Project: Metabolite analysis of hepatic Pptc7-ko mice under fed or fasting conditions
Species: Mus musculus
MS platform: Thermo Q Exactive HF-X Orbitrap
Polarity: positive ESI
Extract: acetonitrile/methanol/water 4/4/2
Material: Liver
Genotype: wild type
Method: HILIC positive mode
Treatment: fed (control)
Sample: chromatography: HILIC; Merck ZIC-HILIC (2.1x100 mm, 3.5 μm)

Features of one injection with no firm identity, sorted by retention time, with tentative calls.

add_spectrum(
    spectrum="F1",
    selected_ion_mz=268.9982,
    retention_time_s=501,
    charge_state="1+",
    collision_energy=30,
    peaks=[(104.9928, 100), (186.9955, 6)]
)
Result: Probably not a sample metabolite as such: salt cluster ion, C6H9O6Na4+. A better scan would help confirm this. Estimated probability 0.95.

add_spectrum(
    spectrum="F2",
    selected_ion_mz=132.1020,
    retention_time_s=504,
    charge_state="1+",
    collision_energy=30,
    peaks=[(50.4101, 4), (50.4814, 4), (51.7478, 4), (51.8754, 4), (54.0161, 4), (61.5624, 4), (68.6088, 4), (71.7525, 4), (76.3078, 4), (86.0970, 100, "C5H12N+ (CH2O2 lost)"), (107.2890, 6)]
)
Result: Likely formula C6H13NO2 ([M+H]+, ion C6H14NO2+). Likely class: Carboxylic acids and derivatives. A better scan would help confirm this. Estimated probability 0.72.
Possible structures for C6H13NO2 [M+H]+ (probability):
Isoleucine, CCC(C)C(N)C(=O)O (0.25)
Leucine, CC(C)CC(N)C(=O)O (0.05)
something else (0.70)

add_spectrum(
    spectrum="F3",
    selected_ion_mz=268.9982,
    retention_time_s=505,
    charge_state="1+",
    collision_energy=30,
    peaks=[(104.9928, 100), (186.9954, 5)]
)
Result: Probably not a sample metabolite as such: salt cluster ion, C6H9O6Na4+. A better scan would help confirm this. Estimated probability 0.95.

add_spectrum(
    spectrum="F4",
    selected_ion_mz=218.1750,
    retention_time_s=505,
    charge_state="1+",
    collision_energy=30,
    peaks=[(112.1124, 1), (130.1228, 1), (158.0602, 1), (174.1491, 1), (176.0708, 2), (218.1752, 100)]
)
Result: The ion is C11H24NO3+. A better scan would help confirm this.

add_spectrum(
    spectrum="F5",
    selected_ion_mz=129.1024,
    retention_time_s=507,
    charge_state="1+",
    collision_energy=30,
    peaks=[(54.0108, 1), (59.0611, 26, "C2H7N2+ (C4H6O lost)"), (62.9825, 1), (68.0501, 9, "C4H6N+ (C2H7NO lost)"), (70.0658, 7, "C4H8N+ (C2H5NO lost)"), (71.0498, 14, "C4H7O+ (C2H6N2 lost)"), (71.0610, 2, "C3H7N2+ (C3H6O lost)"), (83.0611, 1), (84.0811, 1), (85.0767, 7, "C4H9N2+ (C2H4O lost)"), (88.0761, 2, "C4H10NO+ (C2H3N lost)"), (110.1229, 1), (111.0920, 38, "C6H11N2+ (H2O lost)"), (112.0410, 1), (112.0761, 3, "C6H10NO+ (NH3 lost)"), (113.0448, 1), (129.1024, 100, "C6H13N2O+ precursor")]
)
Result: Likely formula C6H12N2O ([M+H]+, ion C6H13N2O+). Estimated probability 0.77.

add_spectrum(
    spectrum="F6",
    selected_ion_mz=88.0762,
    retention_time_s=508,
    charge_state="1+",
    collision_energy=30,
    peaks=[(59.0498, 57, "C3H7O+ (CH3N lost)"), (61.0649, 11, "C3H9O+ (HCN lost)"), (70.0659, 15, "C4H8N+ (H2O lost)"), (71.0499, 11, "C4H7O+ (NH3 lost)"), (73.0458, 10), (74.8774, 11), (88.0738, 13), (88.0763, 100, "C4H10NO+ precursor")]
)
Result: Tentative composition C4H10NO+. Estimated probability 0.88.
Possible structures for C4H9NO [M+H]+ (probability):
3-ethyloxiran-2-amine, CCC1OC1N (0.14)
3,3-dimethyloxiran-2-amine, CC1(C)OC1N (0.12)
Isobutyramide, CC(C)C(N)=O (0.09)
something else (0.65)

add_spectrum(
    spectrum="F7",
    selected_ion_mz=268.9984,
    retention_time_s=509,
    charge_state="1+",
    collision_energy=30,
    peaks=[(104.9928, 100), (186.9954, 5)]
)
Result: Probably not a sample metabolite as such: salt cluster ion, C6H9O6Na4+. A better scan would help confirm this. Estimated probability 0.95.

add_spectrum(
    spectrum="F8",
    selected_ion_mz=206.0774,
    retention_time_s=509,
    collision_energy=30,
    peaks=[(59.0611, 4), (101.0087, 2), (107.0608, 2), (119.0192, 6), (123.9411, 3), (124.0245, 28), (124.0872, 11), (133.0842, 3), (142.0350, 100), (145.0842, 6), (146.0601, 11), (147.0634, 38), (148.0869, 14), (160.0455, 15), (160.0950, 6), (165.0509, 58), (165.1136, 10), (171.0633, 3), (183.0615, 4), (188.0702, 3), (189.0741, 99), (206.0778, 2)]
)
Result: Probably not a sample metabolite as such: magnesium adduct ion, MgC8H12N3O2+. A better scan would help confirm this. Estimated probability 0.74.

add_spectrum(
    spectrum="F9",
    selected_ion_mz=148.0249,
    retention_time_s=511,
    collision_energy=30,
    peaks=[(88.0221, 23, "C3H6NS+ (C2H4S lost)"), (119.9938, 1), (148.0250, 100, "C5H10NS2+ precursor")]
)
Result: The ion is C5H10NS2+. Estimated probability 1.00.

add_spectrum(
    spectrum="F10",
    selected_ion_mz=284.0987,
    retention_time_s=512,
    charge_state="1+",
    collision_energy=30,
    peaks=[(152.0568, 100, "C5H6N5O+")]
)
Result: Likely formula C10H13N5O5 ([M+H]+, ion C10H14N5O5+). Estimated probability 0.72.
Possible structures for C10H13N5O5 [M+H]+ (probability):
Guanosine, Nc1nc2c(ncn2C2OC(CO)C(O)C2O)c(=O)[nH]1 (0.32)
Crotonoside, Nc1nc(O)nc2c1ncn2C1OC(CO)C(O)C1O (0.04)
something else (0.64)

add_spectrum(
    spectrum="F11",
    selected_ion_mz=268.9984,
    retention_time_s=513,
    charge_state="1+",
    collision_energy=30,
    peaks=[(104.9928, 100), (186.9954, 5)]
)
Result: Probably not a sample metabolite as such: salt cluster ion, C6H9O6Na4+. A better scan would help confirm this. Estimated probability 0.95.

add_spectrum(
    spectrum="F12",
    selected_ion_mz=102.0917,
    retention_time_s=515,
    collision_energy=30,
    peaks=[(59.0499, 2), (70.0658, 4, "C4H8N+ (CH4O lost)"), (72.0815, 100, "C4H10N+ (CH2O lost)"), (102.0918, 69, "C5H12NO+ precursor")]
)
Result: Tentative composition C5H12NO+. Estimated probability 0.86.

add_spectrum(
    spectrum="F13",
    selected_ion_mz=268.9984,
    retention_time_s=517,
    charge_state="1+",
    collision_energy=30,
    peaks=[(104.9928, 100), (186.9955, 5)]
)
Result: Probably not a sample metabolite as such: salt cluster ion, C6H9O6Na4+. A better scan would help confirm this. Estimated probability 0.95.

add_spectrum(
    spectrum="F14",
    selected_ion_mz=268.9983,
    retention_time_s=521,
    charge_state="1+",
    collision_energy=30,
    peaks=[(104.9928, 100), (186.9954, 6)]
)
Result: Probably not a sample metabolite as such: salt cluster ion, C6H9O6Na4+. A better scan would help confirm this. Estimated probability 0.95.

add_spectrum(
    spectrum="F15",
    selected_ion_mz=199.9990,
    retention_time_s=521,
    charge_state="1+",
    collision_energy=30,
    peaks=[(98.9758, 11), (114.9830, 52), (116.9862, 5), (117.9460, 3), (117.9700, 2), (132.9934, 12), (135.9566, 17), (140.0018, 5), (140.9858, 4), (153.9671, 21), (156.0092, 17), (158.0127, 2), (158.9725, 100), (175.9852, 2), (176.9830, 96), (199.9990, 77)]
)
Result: Reads as inorganic or metal-containing ion. Estimated probability 0.80.
